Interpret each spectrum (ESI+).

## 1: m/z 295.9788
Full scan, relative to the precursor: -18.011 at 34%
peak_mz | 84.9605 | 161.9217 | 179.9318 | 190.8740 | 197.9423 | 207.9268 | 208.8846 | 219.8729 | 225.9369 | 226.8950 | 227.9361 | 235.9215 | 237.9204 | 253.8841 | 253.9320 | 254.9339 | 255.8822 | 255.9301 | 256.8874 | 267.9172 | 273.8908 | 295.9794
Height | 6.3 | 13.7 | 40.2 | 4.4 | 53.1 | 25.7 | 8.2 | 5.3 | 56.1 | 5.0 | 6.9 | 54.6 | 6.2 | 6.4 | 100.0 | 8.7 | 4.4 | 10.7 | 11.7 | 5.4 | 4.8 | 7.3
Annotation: Reads as inorganic or metal-containing ion. Retention 69 s. Collision energy 40.

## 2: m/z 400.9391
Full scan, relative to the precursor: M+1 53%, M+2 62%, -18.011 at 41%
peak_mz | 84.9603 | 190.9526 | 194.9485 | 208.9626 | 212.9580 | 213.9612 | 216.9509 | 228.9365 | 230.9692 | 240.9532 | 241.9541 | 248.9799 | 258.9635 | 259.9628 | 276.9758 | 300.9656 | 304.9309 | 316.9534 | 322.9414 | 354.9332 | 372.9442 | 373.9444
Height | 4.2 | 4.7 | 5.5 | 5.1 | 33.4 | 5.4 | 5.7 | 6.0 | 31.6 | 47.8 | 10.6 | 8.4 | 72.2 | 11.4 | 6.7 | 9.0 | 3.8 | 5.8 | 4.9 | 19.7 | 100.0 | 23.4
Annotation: Reads as inorganic or metal-containing ion. Retention 69 s. Collision energy 40.

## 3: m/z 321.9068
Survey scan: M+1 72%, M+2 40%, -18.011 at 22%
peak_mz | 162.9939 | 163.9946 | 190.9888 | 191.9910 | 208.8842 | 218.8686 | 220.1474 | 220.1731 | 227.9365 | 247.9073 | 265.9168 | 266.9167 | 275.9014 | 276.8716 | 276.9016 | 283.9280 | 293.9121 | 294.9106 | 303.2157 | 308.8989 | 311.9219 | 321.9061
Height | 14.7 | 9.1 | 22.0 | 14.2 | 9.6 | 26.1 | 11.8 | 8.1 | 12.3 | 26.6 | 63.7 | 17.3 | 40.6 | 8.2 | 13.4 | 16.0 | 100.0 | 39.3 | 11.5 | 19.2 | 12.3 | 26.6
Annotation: Reads as inorganic or metal-containing ion. Retention 69 s. Collision energy 40.

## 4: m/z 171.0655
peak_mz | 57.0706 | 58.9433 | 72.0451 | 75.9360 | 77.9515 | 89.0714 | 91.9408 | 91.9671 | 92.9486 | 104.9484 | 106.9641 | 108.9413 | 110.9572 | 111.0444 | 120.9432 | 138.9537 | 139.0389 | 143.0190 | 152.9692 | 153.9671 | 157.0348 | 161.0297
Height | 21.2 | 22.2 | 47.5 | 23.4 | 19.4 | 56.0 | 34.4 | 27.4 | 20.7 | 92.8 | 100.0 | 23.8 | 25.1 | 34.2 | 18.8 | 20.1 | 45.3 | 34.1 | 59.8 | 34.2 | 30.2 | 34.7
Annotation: Best ion formula, uncertain: C8H11O4+. Another ion of the same compound would help confirm this. Some main peaks are unassigned, so the spectrum may be mixed. The spectrum may be mixed. Retention 69 s. Collision energy 40.

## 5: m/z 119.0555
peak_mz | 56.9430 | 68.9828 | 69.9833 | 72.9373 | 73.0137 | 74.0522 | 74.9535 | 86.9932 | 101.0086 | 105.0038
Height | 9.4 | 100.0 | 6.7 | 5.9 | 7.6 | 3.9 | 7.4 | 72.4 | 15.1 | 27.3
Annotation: Probably not a sample metabolite as such: magnesium adduct ion, MgC3H11O3+. The spectrum may be mixed. Retention 69 s. Collision energy 40.

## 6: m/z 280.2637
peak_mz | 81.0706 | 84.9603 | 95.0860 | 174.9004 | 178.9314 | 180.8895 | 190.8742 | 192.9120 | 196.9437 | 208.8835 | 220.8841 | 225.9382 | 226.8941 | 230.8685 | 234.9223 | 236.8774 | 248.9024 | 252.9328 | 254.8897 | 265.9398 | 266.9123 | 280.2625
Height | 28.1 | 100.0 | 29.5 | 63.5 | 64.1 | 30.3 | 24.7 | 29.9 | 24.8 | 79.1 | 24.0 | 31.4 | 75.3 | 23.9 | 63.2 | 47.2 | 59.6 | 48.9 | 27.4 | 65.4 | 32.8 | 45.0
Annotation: Best ion formula, uncertain: C18H34NO+. Another ion of the same compound would help confirm this. Some main peaks are unassigned, so the spectrum may be mixed. The spectrum may be mixed. Retention 69 s. Collision energy 40.

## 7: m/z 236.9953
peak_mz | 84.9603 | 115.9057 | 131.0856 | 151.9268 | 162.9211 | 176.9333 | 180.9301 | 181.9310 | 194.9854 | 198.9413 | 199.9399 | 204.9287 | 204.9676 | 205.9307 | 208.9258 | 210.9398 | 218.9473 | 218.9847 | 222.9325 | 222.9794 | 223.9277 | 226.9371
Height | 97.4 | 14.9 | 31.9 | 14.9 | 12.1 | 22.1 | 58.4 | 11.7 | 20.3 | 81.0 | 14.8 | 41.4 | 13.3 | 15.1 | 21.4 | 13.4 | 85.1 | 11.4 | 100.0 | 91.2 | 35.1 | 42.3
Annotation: Reads as inorganic or metal-containing ion. The spectrum may be mixed. Retention 69 s. Collision energy 40.

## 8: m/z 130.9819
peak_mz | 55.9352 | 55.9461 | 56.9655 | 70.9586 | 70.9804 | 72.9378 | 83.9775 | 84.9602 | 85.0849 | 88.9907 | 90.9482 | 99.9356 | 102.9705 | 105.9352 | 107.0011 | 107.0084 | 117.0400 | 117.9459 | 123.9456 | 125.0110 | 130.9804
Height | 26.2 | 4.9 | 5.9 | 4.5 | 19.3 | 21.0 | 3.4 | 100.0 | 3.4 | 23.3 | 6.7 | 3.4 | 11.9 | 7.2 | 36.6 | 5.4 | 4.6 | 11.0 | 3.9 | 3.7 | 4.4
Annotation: Reads as inorganic or metal-containing ion. The spectrum may be mixed. Retention 69 s. Collision energy 40.

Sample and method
Sample origin: Triticum aestivum
Acquired on: Thermo Q Exactive HF-X Orbitrap
Material: grain
Extract: 80% methanol
Method: positive polarity, C18
Strain: Zhengmai 7698
Run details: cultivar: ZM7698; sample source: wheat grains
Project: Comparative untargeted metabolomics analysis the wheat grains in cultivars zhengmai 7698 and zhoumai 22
